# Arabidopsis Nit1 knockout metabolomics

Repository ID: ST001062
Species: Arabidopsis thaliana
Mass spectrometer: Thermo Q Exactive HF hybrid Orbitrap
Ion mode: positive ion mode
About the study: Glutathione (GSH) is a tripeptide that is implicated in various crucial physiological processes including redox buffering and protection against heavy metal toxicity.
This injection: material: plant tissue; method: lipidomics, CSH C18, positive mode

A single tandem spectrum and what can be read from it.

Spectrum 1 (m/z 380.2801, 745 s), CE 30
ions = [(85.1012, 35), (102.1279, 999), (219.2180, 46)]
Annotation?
Ion formula probably C22H38NO4+. Estimated probability 0.62.
Peak assignments: 102.1279 C6H16N+
